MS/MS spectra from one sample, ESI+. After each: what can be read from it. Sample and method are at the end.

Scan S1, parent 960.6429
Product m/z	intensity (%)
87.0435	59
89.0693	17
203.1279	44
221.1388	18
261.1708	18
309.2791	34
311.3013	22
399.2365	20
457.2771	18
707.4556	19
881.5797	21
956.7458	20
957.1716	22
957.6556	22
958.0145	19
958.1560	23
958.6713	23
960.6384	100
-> Fragments with one fitting formula: 87.0435 C4H7O2+. No confident formula. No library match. It comes off at 9.5 min.

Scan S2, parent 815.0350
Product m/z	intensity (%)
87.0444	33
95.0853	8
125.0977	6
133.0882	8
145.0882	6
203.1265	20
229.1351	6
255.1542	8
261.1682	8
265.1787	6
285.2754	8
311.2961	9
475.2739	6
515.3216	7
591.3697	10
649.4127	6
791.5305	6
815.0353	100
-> Fragments with one fitting formula: 95.0853 C7H11+, 87.0444 C4H7O2+. No confident formula. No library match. It comes off at 8.8 min.

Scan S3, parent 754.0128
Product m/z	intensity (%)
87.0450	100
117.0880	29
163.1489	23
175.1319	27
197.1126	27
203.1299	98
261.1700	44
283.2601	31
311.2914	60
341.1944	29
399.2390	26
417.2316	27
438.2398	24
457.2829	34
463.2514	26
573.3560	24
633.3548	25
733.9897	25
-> Fragments with one fitting formula: 163.1489 C12H19+, 87.0450 C4H7O2+. No confident formula. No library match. It comes off at 8.6 min.

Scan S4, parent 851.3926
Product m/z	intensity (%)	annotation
302.8299	7
437.1921	100
438.1942	37
438.9168	6
439.1906	13
480.2953	7
493.9997	8
494.8091	5
523.3525	10	C35H48NaO2+
573.5727	7
620.9417	8
767.0538	7
830.4026	8
-> Tentative composition C48H60NaO12+. This scan alone may not settle the call. It comes off at 5.2 min.

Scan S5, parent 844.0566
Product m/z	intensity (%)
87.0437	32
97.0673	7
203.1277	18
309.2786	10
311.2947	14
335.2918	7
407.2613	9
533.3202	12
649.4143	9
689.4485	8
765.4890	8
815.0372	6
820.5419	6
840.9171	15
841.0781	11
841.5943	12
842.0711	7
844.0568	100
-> Fragments with one fitting formula: 87.0437 C4H7O2+. No confident formula. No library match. It comes off at 9.0 min.

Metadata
MS platform: maXis
Run type: blank
Method: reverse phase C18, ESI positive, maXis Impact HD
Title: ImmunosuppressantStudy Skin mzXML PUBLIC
